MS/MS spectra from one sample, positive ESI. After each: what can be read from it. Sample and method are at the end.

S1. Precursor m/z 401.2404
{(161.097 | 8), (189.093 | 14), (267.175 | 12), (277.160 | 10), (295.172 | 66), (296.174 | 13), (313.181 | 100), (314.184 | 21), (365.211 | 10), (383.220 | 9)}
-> Likely calcium adduct ion: CaC18H39N3O2S+. Retention 551 s.

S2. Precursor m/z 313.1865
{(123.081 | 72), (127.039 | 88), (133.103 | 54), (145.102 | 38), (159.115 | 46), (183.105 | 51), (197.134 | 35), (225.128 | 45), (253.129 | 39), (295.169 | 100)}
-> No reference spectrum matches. No formula scored well. Retention 541 s.

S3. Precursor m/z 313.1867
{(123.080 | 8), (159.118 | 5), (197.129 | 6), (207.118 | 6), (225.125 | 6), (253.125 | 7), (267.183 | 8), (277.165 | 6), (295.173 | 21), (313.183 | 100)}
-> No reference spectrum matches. Ranked ion formulas (unconfirmed): C14H25N4O4+ (81% of fragment height). Mass differences fit H2O to 295.173, 2 H2O to 277.165, CH2O2 to 267.183. Retention 542 s.

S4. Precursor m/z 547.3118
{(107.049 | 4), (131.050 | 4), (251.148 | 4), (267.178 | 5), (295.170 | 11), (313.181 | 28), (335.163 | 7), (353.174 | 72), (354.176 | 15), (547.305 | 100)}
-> Tentative composition C30H44NO8+. The selected precursor is its M+1 isotope peak. Retention 497 s.

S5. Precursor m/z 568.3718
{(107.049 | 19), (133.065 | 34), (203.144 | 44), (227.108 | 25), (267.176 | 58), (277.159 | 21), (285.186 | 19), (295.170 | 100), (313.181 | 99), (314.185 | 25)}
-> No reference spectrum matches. Ranked ion formulas (unconfirmed): C31H55NO6P+ (100% of fragment height). Retention 476 s.

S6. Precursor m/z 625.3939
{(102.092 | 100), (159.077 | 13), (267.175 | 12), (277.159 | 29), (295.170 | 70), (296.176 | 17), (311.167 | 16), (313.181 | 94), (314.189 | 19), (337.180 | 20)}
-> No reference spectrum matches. No formula scored well. Retention 508 s.

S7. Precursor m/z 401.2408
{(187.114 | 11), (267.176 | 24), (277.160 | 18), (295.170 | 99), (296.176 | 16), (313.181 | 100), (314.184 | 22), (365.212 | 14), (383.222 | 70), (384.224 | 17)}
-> Likely calcium adduct ion: CaC18H39N3O2S+. Retention 475 s.

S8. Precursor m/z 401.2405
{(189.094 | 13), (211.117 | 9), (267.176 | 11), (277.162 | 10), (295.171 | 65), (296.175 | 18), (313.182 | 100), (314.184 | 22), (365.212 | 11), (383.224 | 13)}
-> Likely calcium adduct ion: CaC18H39N3O2S+. Retention 483 s.

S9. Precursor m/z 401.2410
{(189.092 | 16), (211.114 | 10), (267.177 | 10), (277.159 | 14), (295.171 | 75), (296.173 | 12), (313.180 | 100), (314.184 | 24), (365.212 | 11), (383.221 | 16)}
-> Likely calcium adduct ion: CaC18H39N3O2S+. Retention 548 s.

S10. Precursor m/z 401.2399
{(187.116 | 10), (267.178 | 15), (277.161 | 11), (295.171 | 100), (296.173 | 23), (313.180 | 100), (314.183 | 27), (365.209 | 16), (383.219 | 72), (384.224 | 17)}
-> Likely calcium adduct ion: CaC18H39N3O2S+. Retention 536 s.

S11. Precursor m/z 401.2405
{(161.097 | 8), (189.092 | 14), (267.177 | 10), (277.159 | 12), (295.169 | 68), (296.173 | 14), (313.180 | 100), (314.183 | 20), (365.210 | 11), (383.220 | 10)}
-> Likely calcium adduct ion: CaC18H39N3O2S+. Retention 552 s.

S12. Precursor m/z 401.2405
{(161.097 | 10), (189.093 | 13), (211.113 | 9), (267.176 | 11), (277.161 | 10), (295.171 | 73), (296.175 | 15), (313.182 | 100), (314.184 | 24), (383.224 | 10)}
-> Likely calcium adduct ion: CaC18H39N3O2S+. Retention 550 s.

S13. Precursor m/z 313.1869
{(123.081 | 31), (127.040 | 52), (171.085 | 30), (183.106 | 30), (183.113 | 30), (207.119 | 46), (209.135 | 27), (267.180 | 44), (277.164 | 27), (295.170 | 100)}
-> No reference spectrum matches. No formula scored well. Mass differences fit 2 H2O to 277.164, CH2O2 to 267.180. Retention 542 s.

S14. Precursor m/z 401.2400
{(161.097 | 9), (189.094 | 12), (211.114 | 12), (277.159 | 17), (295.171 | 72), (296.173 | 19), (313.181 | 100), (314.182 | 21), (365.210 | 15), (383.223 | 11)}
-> Likely calcium adduct ion: CaC18H39N3O2S+. Retention 491 s.

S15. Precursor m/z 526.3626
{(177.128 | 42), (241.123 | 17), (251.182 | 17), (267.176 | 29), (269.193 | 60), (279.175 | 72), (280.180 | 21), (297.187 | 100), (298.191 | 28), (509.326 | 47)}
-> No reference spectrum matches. No formula scored well. Retention 545 s.

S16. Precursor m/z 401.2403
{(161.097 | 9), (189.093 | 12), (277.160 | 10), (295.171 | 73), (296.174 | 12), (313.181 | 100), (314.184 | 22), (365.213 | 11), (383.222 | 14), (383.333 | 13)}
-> Likely calcium adduct ion: CaC18H39N3O2S+. Retention 547 s.

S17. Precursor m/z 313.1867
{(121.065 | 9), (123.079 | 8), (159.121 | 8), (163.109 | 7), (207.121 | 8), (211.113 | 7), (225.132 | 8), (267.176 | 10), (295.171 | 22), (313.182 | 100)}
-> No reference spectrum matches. No formula scored well. Retention 543 s.

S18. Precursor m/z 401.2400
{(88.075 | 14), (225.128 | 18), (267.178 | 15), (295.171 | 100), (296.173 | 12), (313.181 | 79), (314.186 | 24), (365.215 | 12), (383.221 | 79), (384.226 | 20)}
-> Likely calcium adduct ion: CaC18H39N3O2S+. Retention 533 s.

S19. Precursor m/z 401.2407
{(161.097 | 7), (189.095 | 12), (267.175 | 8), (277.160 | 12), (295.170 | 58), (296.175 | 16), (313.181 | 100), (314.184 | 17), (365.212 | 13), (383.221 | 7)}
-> Likely calcium adduct ion: CaC18H39N3O2S+. Retention 490 s.

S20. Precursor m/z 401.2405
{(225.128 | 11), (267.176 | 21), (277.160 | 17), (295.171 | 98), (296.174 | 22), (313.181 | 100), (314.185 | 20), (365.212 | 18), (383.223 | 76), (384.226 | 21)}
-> Likely calcium adduct ion: CaC18H39N3O2S+. Retention 474 s.

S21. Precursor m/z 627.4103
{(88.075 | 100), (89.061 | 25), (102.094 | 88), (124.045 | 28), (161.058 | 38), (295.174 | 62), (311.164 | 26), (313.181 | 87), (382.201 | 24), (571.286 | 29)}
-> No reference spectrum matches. No formula scored well. Low-mass fragments fit 89.061 C4H9O2+, 88.075 C4H10NO+. Commonly read as 89.061 (polyethylene glycol unit), though other structures fit. Retention 489 s.

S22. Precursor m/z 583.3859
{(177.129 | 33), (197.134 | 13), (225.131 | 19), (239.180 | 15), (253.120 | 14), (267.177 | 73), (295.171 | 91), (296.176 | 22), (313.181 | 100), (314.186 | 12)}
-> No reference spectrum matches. Ranked ion formulas (unconfirmed): C32H55O9+ (90% of fragment height). Retention 499 s.

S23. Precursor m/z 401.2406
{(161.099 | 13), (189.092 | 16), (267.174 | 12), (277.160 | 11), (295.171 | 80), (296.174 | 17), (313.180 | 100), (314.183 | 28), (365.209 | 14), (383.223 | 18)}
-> Likely calcium adduct ion: CaC18H39N3O2S+. Retention 547 s.

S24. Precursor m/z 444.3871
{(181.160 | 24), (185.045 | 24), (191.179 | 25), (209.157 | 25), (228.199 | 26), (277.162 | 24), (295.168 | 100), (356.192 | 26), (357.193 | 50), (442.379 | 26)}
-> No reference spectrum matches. No formula scored well. Retention 554 s.

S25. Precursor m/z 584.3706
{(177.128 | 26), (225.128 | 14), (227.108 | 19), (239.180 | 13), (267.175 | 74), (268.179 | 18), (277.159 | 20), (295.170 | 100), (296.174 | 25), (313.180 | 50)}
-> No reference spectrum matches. Ranked ion formulas (unconfirmed): C38H50NO4+ (94% of fragment height). Retention 510 s.

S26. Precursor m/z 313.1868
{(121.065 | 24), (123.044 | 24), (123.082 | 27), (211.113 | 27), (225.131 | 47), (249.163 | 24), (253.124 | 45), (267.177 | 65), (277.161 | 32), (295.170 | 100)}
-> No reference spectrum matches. No formula scored well. Low-mass fragments fit 123.082 C8H11O+. Retention 488 s.

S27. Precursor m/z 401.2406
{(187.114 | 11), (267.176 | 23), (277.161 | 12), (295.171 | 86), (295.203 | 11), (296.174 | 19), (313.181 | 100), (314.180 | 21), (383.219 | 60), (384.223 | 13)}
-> Likely calcium adduct ion: CaC18H39N3O2S+. Retention 537 s.

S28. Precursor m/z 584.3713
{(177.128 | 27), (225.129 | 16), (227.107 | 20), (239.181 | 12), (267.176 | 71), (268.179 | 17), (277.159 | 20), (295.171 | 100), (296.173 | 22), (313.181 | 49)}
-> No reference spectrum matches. Ranked ion formulas (unconfirmed): C31H55NO7P+ (100% of fragment height). Retention 509 s.

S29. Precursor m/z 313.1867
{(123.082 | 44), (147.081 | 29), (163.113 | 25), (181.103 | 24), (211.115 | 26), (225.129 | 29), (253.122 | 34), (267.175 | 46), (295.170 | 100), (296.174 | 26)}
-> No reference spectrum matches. Ranked ion formulas (unconfirmed): C17H29O3S+ (90% of fragment height). Retention 490 s.

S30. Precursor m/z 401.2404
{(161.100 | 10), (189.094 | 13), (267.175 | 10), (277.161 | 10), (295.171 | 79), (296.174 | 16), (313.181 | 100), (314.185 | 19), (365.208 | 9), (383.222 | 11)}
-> Likely calcium adduct ion: CaC18H39N3O2S+. Retention 549 s.

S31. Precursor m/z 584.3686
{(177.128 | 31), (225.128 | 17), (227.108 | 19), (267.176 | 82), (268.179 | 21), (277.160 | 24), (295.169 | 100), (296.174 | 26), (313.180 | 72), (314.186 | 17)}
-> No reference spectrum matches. Ranked ion formulas (unconfirmed): C31H55NO7P+ (100% of fragment height). Retention 514 s.

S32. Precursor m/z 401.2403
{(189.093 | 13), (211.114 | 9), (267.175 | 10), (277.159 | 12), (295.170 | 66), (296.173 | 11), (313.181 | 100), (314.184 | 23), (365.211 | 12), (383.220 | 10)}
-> Likely calcium adduct ion: CaC18H39N3O2S+. Retention 553 s.

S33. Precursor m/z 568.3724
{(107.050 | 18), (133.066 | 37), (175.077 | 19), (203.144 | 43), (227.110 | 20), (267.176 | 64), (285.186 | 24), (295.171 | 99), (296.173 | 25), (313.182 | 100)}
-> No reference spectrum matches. Ranked ion formulas (unconfirmed): C27H54NO11+ (100% of fragment height). Retention 477 s.

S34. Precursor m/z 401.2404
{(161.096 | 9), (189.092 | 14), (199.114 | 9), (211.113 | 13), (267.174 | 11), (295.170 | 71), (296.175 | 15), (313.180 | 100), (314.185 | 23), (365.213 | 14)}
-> Likely calcium adduct ion: CaC18H39N3O2S+. Retention 550 s.

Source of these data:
Organism: Euphorbia amygdaloides
Acquired on: Maxis II q-TOF
Preparation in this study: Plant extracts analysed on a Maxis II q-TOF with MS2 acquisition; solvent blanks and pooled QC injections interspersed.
Run details: material: stem
Project: Various plant parts
